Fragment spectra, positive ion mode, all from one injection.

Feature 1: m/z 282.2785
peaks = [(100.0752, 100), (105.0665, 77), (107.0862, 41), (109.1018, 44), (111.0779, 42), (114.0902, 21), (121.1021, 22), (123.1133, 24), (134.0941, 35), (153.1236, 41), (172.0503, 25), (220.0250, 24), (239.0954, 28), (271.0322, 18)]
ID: Tentative composition C18H36NO+. A better scan would help confirm this. Some main peaks are unassigned, so the spectrum may be mixed. Observed at 20.6 min.

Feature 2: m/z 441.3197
peaks = [(107.0858, 50, "C8H11+"), (109.1012, 68, "C8H13+"), (110.9804, 8), (111.0791, 15, "C7H11O+"), (111.1162, 23, "C8H15+"), (117.0529, 19, "C5H9O3+"), (121.1009, 53, "C9H13+"), (123.1170, 18, "C9H15+"), (125.0929, 12), (135.1159, 100, "C10H15+"), (139.1106, 10, "C9H15O+"), (149.1318, 14, "C11H17+"), (171.0631, 12, "C8H11O4+"), (248.0525, 8)]
ID: Tentative composition C25H45O6+. (p = 0.83). Observed at 20.7 min.

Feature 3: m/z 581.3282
peaks = [(105.0676, 8), (109.1002, 53, "C8H13+"), (117.0537, 18, "C5H9O3+"), (123.1159, 11, "C9H15+"), (137.1324, 11, "C10H17+"), (159.0642, 64, "C7H11O4+"), (163.1480, 18, "C12H19+"), (245.2279, 15), (303.2289, 19), (363.2526, 11, "C22H35O4+"), (379.2812, 38), (461.2870, 76), (521.3051, 100, "C27H46NaO8+"), (581.3207, 10, "C29H50NaO10+ (precursor)")]
ID: Tentative composition C29H50NaO10+. This ion alone may not settle the call. (p = 0.66). Observed at 20.7 min.

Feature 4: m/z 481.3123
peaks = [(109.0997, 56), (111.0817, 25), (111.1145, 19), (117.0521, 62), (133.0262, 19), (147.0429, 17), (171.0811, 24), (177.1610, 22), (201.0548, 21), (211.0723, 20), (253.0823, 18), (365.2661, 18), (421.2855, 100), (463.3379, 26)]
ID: Ion formula C25H46NaO7+; adduct and structure open. This ion alone may not settle the call. Observed at 20.8 min.

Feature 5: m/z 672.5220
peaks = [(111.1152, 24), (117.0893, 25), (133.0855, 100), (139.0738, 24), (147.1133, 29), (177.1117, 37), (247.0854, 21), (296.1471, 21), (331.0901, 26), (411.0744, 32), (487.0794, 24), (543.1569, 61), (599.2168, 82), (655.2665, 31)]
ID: Tentative composition C34H74NO11+. The call may need more than this one scan. Observed at 21.1 min.

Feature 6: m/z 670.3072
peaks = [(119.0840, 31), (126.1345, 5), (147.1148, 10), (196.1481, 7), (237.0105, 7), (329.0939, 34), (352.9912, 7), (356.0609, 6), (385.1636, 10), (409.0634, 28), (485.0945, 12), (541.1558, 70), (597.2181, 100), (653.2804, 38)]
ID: Neutral losses: NH3 to 653.2804. Formula candidates: C32H48NO14+, score 0.44. Observed at 21.2 min.

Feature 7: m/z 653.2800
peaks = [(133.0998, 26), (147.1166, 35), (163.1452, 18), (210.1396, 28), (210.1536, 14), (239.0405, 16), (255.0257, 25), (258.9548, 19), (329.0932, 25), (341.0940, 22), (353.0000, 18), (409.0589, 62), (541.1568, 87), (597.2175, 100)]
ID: Neutral losses: C4H8 to 597.2175. Small ions: 147.1166 C11H15+. Formula candidates: C32H45O14+, score 0.34. Observed at 21.2 min.

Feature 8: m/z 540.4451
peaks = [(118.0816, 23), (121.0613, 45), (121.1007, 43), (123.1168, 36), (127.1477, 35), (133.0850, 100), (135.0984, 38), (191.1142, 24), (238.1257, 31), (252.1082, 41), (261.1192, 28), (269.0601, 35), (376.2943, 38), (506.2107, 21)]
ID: Small ions: 127.1477 C9H19+, 123.1168 C9H15+, 121.1007 C9H13+. Observed at 21.3 min.

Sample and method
Organism listed for the study: Environmental
Acquired on: Agilent 6545 LC/Q-TOF
Treatment: Clonazepam
Medium: GAM medium
Data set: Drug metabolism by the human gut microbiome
